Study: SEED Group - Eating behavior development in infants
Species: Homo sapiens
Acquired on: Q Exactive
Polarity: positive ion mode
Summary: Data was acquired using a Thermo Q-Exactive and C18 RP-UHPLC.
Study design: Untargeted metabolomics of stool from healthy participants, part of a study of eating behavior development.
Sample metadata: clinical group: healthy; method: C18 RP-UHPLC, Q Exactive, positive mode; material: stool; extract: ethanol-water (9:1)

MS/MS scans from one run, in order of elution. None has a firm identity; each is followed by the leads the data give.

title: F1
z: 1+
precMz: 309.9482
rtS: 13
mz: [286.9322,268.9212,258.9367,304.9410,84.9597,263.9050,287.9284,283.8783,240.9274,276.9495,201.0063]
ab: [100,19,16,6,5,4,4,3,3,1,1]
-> Reads as inorganic or metal-containing ion.

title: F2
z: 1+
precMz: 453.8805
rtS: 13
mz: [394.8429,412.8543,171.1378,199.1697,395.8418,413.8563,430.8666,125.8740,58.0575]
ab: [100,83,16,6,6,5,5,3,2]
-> Reads as inorganic or metal-containing ion.

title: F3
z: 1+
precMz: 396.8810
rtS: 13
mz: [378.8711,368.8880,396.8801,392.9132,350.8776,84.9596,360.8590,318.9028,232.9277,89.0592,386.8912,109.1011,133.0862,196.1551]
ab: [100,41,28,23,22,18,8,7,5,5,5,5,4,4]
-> Reads as inorganic or metal-containing ion.

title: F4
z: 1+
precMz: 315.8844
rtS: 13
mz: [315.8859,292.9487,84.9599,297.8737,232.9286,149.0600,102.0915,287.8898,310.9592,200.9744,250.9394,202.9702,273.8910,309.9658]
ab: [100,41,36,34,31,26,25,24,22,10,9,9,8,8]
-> Reads as inorganic or metal-containing ion.

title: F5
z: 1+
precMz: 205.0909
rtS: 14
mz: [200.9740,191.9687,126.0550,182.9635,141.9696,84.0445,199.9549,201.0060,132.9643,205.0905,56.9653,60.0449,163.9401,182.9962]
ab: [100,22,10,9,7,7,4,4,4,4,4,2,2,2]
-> Unknown.

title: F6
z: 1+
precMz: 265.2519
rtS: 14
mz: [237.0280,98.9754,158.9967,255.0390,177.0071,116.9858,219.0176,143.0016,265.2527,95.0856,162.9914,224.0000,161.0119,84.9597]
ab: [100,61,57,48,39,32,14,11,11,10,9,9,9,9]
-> Ion formula C18H33O+; adduct and structure open. This scan alone may not settle the call. Much of the strong signal is not assigned to this ion.

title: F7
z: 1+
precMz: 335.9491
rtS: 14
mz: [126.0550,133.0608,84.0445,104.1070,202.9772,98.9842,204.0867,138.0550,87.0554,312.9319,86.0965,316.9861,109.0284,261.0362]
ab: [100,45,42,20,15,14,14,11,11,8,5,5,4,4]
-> Reads as inorganic or metal-containing ion. This scan alone may not settle the call.

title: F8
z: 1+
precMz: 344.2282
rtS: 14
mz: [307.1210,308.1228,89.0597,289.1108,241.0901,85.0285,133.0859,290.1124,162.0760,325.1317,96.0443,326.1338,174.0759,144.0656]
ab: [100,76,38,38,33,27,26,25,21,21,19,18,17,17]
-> Ion formula C14H34NO8+; adduct and structure open. This scan alone may not settle the call. Much of the strong signal is not assigned to this ion.
